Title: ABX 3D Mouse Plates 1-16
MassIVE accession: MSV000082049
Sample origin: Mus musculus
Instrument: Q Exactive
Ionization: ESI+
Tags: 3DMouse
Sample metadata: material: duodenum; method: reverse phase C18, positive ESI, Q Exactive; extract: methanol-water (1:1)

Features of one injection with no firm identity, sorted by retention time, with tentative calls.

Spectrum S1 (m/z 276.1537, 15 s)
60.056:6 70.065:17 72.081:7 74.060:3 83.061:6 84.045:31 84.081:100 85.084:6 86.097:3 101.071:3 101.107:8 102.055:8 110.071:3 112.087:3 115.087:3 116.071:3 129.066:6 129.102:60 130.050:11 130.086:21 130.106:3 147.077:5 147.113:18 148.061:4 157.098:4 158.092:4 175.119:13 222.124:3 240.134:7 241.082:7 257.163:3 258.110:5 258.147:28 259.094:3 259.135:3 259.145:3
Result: Fragments with one fitting formula: 147.113 C6H15N2O2+, 130.086 C6H12NO2+, 130.050 C5H8NO3+, 129.066 C5H9N2O2+, 102.055 C4H8NO2+, 101.107 C5H13N2+, 84.081 C5H10N+, 84.045 C4H6NO+, 83.061 C4H7N2+, 72.081 C4H10N+, 70.065 C4H8N+. Commonly read as 84.081 (lysine or pipecolate immonium), 84.045 (glutamate or glutamine fragment), 70.065 (proline immonium), though other structures fit. Formula: undetermined. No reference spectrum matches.

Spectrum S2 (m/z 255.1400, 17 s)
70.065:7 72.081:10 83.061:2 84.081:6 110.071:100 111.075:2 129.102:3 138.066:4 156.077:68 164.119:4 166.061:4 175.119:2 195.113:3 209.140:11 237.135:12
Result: Fragments with one fitting formula: 110.071 C5H8N3+. Commonly read as 110.071 (histidine immonium), though other structures fit. Formula: undetermined. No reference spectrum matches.

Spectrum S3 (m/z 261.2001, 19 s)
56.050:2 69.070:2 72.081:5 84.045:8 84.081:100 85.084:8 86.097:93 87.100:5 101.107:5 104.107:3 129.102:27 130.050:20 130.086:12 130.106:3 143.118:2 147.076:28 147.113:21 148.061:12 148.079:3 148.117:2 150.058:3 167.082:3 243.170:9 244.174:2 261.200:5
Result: Tentatively H-Lys-Leu-OH, CC(C)CC(NC(=O)C(N)CCCCN)C(=O)O or a related isomer (C12H25N3O3, [M+H]+). Class: Carboxylic acids and derivatives. What was isolated is the M+1 isotope of that ion.

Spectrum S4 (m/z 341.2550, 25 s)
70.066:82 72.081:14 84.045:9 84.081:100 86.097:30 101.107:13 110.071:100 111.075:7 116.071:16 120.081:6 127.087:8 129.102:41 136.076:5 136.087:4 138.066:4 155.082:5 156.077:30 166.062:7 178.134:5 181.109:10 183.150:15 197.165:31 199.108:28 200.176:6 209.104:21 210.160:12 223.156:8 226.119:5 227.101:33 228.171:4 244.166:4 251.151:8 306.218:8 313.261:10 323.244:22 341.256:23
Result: Ion formula probably C17H33N4O3+.
Assigned peaks: m/z 70.066 C4H8N+ | m/z 72.081 C4H10N+ | m/z 84.045 C4H6NO+ | m/z 84.081 C5H10N+ | m/z 86.097 C5H12N+ | m/z 101.107 C5H13N2+ | m/z 110.071 C5H8N3+ | m/z 116.071 C5H10NO2+ | m/z 120.081 C8H10N+ | m/z 127.087 C6H11N2O+ | m/z 136.076 C8H10NO+ | m/z 136.087 C7H10N3+ | m/z 138.066 C6H8N3O+ | m/z 155.082 C7H11N2O2+ | m/z 156.077 C6H10N3O2+ | m/z 166.062 C7H8N3O2+ | m/z 178.134 C10H16N3+ | m/z 181.109 C8H13N4O+ | m/z 183.150 C10H19N2O+ | m/z 197.165 C11H21N2O+ | m/z 199.108 C9H15N2O3+ | m/z 200.176 C10H22N3O+ | m/z 209.104 C11H15NO3+• | m/z 210.160 C11H20N3O+ | m/z 223.156 C11H19N4O+ | m/z 226.119 C10H16N3O3+ | m/z 228.171 C11H22N3O2+ | m/z 244.166 C11H22N3O3+ | m/z 306.218 C17H28N3O2+ | m/z 313.261 C16H33N4O2+ | m/z 323.244 C17H31N4O2+ | m/z 341.256 precursor
Candidates for C17H32N4O3 [M+H]+, with the chance of each: CC(C)CC1NC(=O)C(C(C)C)NC(=O)C(CCCCN)NC1=O (in silico), p=4% | CC(C)CC1NC(=O)C(CCCCN)NC(=O)C(C(C)C)NC1=O (in silico), p=4% | CCC(C)C1NC(=O)C(CCCCN)NC(=O)C(C(C)C)NC1=O (in silico), p=3% | none of these, p=89%

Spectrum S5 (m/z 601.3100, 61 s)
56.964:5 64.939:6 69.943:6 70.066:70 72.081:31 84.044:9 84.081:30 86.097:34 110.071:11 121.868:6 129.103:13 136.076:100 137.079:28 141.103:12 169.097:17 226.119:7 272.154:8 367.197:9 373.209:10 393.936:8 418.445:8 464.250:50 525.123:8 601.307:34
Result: Fragments with one fitting formula: 141.103 C7H13N2O+, 136.076 C8H10NO+, 110.071 C5H8N3+, 86.097 C5H12N+, 84.081 C5H10N+, 84.044 C4H6NO+, 72.081 C4H10N+, 70.066 C4H8N+. Commonly read as 136.076 (tyrosine immonium), 86.097 (leucine or isoleucine immonium), 84.081 (lysine or pipecolate immonium), though other structures fit. Formula candidates: C30H46N2NaO9+ 0.14. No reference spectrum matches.

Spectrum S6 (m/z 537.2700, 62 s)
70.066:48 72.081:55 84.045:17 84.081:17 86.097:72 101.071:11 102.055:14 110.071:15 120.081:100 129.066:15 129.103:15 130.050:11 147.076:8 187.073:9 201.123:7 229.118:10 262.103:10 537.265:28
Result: Fragments with one fitting formula: 147.076 C5H11N2O3+, 130.050 C5H8NO3+, 129.066 C5H9N2O2+, 120.081 C8H10N+, 110.071 C5H8N3+, 102.055 C4H8NO2+, 101.071 C4H9N2O+, 86.097 C5H12N+, 84.081 C5H10N+, 84.045 C4H6NO+, 72.081 C4H10N+, 70.066 C4H8N+. Commonly read as 120.081 (phenylalanine immonium), 110.071 (histidine immonium), 86.097 (leucine or isoleucine immonium), though other structures fit. Formula: undetermined. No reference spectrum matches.

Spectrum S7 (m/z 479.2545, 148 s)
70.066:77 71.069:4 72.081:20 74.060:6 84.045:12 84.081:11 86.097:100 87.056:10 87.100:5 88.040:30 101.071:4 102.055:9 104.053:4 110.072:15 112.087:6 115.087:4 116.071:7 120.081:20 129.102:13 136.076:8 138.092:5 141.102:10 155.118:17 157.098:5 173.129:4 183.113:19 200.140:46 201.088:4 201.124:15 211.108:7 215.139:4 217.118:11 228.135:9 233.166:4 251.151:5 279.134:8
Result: Fragments with one fitting formula: 155.118 C8H15N2O+, 141.102 C7H13N2O+, 138.092 C8H12NO+, 136.076 C8H10NO+, 120.081 C8H10N+, 116.071 C5H10NO2+, 112.087 C5H10N3+, 110.072 C5H8N3+, 102.055 C4H8NO2+, 88.040 C3H6NO2+, 87.056 C3H7N2O+, 86.097 C5H12N+, 84.081 C5H10N+, 84.045 C4H6NO+, 74.060 C3H8NO+, 72.081 C4H10N+, 70.066 C4H8N+. Commonly read as 120.081 (phenylalanine immonium), 86.097 (leucine or isoleucine immonium), 70.066 (proline immonium), though other structures fit. Formula: undetermined. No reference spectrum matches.

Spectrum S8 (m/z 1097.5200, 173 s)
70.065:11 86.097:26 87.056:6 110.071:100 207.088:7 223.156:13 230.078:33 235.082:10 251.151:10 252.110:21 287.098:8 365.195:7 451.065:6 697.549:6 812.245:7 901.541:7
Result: Fragments with one fitting formula: 110.071 C5H8N3+, 87.056 C3H7N2O+, 86.097 C5H12N+, 70.065 C4H8N+. Commonly read as 110.071 (histidine immonium), 86.097 (leucine or isoleucine immonium), though other structures fit. Formula: undetermined. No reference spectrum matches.

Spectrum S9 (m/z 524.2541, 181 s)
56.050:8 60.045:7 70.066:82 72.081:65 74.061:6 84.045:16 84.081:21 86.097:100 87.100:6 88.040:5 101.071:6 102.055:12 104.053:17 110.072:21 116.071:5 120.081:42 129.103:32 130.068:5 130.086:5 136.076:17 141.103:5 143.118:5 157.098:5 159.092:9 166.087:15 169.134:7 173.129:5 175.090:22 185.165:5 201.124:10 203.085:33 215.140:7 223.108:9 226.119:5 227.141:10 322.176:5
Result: Fragments with one fitting formula: 169.134 C9H17N2O+, 159.092 C10H11N2+, 157.098 C7H13N2O2+, 143.118 C7H15N2O+, 136.076 C8H10NO+, 130.086 C6H12NO2+, 120.081 C8H10N+, 110.072 C5H8N3+, 102.055 C4H8NO2+, 101.071 C4H9N2O+, 88.040 C3H6NO2+, 86.097 C5H12N+, 84.081 C5H10N+, 84.045 C4H6NO+, 74.061 C3H8NO+, 72.081 C4H10N+, 70.066 C4H8N+, 60.045 C2H6NO+, 56.050 C3H6N+. Commonly read as 136.076 (tyrosine immonium), 120.081 (phenylalanine immonium), 110.072 (histidine immonium), though other structures fit. Formula candidates: C24H38N5O6S+ 0.11. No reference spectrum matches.

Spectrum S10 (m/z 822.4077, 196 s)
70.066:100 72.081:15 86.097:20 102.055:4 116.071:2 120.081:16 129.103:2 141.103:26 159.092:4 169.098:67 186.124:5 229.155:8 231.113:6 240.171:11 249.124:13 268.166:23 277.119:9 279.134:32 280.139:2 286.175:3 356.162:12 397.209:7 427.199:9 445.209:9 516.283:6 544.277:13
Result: C41H56N7O11+; most likely C41H55N7O11 as [M+H]+. No structure assigned. A better scan would help confirm this.
Assigned peaks: m/z 70.066 C4H8N+ | m/z 72.081 C4H10N+ | m/z 86.097 C5H12N+ | m/z 120.081 C8H10N+ | m/z 141.103 C7H13N2O+ | m/z 159.092 C10H11N2+ | m/z 169.098 C8H13N2O2+ | m/z 186.124 C8H16N3O2+ | m/z 229.155 C11H21N2O3+ | m/z 231.113 C13H15N2O2+ | m/z 240.171 C12H22N3O2+ | m/z 249.124 C13H17N2O3+ | m/z 268.166 C13H22N3O3+ | m/z 277.119 C14H17N2O4+ | m/z 279.134 C14H19N2O4+

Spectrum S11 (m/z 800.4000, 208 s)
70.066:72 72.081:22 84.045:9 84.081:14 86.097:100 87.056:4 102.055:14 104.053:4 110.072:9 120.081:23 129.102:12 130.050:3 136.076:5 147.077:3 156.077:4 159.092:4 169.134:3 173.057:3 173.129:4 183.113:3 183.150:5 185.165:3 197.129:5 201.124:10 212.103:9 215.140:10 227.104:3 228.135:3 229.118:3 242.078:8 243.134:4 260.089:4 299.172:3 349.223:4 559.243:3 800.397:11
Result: Fragments with one fitting formula: 120.081 C8H10N+, 110.072 C5H8N3+, 102.055 C4H8NO2+, 86.097 C5H12N+, 84.081 C5H10N+, 84.045 C4H6NO+, 72.081 C4H10N+, 70.066 C4H8N+. Commonly read as 120.081 (phenylalanine immonium), 86.097 (leucine or isoleucine immonium), 70.066 (proline immonium), though other structures fit. Formula: undetermined. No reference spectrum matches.

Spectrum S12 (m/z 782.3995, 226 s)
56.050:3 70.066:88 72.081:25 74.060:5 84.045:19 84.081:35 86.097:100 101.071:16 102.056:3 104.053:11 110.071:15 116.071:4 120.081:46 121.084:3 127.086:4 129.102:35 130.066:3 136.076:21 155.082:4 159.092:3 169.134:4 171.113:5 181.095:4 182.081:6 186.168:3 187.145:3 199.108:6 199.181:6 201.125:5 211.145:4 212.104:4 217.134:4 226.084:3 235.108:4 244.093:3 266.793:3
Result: Fragments with one fitting formula: 136.076 C8H10NO+, 120.081 C8H10N+, 110.071 C5H8N3+, 101.071 C4H9N2O+, 86.097 C5H12N+, 84.081 C5H10N+, 84.045 C4H6NO+, 74.060 C3H8NO+, 72.081 C4H10N+, 70.066 C4H8N+. Commonly read as 136.076 (tyrosine immonium), 120.081 (phenylalanine immonium), 86.097 (leucine or isoleucine immonium), though other structures fit. Formula: undetermined. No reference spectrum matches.

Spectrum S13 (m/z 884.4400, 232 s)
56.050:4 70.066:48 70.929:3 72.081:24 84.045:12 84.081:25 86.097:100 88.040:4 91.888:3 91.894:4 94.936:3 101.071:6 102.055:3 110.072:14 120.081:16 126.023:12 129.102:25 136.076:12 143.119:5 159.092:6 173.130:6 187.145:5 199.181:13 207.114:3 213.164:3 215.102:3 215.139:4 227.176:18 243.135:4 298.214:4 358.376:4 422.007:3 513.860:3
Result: Fragments with one fitting formula: 159.092 C10H11N2+, 136.076 C8H10NO+, 120.081 C8H10N+, 110.072 C5H8N3+, 101.071 C4H9N2O+, 86.097 C5H12N+, 84.081 C5H10N+, 84.045 C4H6NO+, 72.081 C4H10N+, 70.066 C4H8N+. Commonly read as 120.081 (phenylalanine immonium), 86.097 (leucine or isoleucine immonium), 84.081 (lysine or pipecolate immonium), though other structures fit. Formula: undetermined. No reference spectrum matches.

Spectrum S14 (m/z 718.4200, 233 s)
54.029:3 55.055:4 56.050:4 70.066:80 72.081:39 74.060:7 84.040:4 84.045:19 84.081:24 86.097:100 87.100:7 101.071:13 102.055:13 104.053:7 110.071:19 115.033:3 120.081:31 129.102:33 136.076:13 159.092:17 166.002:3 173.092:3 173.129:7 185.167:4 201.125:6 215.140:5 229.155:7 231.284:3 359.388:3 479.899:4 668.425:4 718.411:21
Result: Fragments with one fitting formula: 173.129 C8H17N2O2+, 159.092 C10H11N2+, 136.076 C8H10NO+, 120.081 C8H10N+, 110.071 C5H8N3+, 102.055 C4H8NO2+, 101.071 C4H9N2O+, 86.097 C5H12N+, 84.081 C5H10N+, 84.045 C4H6NO+, 74.060 C3H8NO+, 72.081 C4H10N+, 70.066 C4H8N+. Commonly read as 159.092 (tryptophan immonium), 120.081 (phenylalanine immonium), 110.071 (histidine immonium), though other structures fit. Formula: undetermined. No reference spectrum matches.

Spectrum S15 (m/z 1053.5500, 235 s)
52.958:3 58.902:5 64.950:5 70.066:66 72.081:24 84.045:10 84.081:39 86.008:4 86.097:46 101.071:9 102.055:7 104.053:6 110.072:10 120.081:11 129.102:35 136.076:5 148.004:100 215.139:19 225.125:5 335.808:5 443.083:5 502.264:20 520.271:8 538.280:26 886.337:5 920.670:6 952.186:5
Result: Fragments with one fitting formula: 136.076 C8H10NO+, 120.081 C8H10N+, 110.072 C5H8N3+, 102.055 C4H8NO2+, 101.071 C4H9N2O+, 86.097 C5H12N+, 84.081 C5H10N+, 84.045 C4H6NO+, 72.081 C4H10N+, 70.066 C4H8N+. Commonly read as 86.097 (leucine or isoleucine immonium), 84.081 (lysine or pipecolate immonium), 70.066 (proline immonium), though other structures fit. Formula: undetermined. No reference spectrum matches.

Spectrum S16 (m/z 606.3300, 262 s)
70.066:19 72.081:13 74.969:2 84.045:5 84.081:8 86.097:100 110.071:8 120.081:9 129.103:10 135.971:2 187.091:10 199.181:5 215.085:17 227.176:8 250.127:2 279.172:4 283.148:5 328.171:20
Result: Fragments with one fitting formula: 120.081 C8H10N+, 110.071 C5H8N3+, 86.097 C5H12N+, 84.081 C5H10N+, 72.081 C4H10N+, 70.066 C4H8N+. Commonly read as 86.097 (leucine or isoleucine immonium), 70.066 (proline immonium), though other structures fit. Formula: undetermined. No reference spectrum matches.
